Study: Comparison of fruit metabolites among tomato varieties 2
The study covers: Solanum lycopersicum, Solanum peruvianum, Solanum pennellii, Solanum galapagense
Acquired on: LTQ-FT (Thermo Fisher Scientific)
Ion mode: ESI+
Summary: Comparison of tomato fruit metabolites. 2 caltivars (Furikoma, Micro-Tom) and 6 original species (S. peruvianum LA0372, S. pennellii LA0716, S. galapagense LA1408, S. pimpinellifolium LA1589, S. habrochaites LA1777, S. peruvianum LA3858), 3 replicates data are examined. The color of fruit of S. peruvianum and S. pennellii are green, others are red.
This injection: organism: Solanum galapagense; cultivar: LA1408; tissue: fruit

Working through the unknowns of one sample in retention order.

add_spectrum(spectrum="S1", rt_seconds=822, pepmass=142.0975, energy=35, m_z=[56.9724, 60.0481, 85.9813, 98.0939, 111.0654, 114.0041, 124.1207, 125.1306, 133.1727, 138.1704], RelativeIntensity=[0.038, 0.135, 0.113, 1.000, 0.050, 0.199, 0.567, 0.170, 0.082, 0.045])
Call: The ion is C6H12N3O+. A better scan would help confirm this. Some main peaks are unassigned, so the spectrum may be mixed.

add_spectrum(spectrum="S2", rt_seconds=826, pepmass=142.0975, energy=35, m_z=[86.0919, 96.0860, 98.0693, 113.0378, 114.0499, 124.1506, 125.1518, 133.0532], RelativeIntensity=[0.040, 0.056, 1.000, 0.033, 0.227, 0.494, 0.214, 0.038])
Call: The ion is C6H12N3O+. A better scan would help confirm this. Some main peaks are unassigned, so the spectrum may be mixed.

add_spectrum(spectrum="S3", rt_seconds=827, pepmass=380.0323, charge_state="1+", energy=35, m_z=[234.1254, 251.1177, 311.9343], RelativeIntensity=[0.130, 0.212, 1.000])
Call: Likely inorganic or metal-containing ion.

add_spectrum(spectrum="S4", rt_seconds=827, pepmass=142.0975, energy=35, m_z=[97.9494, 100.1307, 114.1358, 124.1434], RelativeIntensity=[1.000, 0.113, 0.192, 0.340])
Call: The ion is C6H12N3O+. A better scan would help confirm this. Some main peaks are unassigned, so the spectrum may be mixed.

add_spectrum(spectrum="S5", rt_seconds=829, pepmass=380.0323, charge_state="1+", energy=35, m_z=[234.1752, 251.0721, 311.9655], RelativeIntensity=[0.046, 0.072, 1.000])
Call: Likely inorganic or metal-containing ion. A better scan would help confirm this.

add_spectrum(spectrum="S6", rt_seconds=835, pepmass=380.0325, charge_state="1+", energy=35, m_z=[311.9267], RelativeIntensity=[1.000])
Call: Likely inorganic or metal-containing ion. A better scan would help confirm this.

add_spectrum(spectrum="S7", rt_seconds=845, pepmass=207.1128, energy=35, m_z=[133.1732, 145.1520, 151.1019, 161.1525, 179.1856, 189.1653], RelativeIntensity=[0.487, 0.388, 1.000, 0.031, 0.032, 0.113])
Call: Best ion formula, uncertain: C11H15N2O2+. This ion alone may not settle the call. Some main peaks are unassigned, so the spectrum may be mixed.

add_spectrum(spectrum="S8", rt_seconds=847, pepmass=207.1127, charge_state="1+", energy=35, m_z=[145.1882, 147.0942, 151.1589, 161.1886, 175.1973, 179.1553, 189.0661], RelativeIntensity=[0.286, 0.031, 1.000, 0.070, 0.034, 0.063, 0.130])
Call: Best ion formula, uncertain: C11H15N2O2+. This ion alone may not settle the call. Some main peaks are unassigned, so the spectrum may be mixed.

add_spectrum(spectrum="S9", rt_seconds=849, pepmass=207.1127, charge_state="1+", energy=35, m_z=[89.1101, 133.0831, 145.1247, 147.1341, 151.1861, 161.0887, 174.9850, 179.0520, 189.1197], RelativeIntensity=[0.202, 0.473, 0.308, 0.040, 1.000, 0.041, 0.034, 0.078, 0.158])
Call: Best ion formula, uncertain: C11H15N2O2+. This ion alone may not settle the call. Some main peaks are unassigned, so the spectrum may be mixed.

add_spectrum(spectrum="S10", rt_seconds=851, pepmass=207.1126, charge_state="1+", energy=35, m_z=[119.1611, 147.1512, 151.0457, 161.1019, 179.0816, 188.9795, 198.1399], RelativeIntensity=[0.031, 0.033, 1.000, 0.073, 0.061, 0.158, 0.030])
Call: The ion is C11H15N2O2+. This ion alone may not settle the call. Some main peaks are unassigned, so the spectrum may be mixed.

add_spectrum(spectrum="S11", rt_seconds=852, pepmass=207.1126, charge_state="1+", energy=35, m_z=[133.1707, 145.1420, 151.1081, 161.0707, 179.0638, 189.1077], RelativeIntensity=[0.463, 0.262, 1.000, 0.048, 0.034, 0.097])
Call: Best ion formula, uncertain: C11H15N2O2+. This ion alone may not settle the call. Some main peaks are unassigned, so the spectrum may be mixed.

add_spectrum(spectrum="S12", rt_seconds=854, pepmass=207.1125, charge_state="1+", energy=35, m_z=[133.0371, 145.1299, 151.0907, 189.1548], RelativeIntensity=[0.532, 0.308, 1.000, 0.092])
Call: Best ion formula, uncertain: C11H15N2O2+. This ion alone may not settle the call. Some main peaks are unassigned, so the spectrum may be mixed.

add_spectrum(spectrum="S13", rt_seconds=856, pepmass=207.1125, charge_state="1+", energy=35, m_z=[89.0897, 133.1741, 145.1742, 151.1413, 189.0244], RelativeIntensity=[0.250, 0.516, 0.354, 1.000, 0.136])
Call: Best ion formula, uncertain: C11H15N2O2+. This ion alone may not settle the call. Some main peaks are unassigned, so the spectrum may be mixed.

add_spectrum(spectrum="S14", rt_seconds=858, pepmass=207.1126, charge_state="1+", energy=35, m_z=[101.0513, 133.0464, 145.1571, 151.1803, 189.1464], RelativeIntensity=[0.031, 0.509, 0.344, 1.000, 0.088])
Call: Best ion formula, uncertain: C11H15N2O2+. This ion alone may not settle the call. Some main peaks are unassigned, so the spectrum may be mixed.

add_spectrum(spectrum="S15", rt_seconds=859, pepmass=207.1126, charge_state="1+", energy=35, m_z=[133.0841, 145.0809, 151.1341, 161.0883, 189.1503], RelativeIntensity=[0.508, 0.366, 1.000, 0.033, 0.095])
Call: Best ion formula, uncertain: C11H15N2O2+. This ion alone may not settle the call. Some main peaks are unassigned, so the spectrum may be mixed.

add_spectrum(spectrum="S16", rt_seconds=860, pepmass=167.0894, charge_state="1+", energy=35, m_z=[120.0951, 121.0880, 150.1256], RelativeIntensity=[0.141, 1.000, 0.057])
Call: Best ion formula, uncertain: C9H12NO2+. What was isolated is the M+1 isotope of that ion.
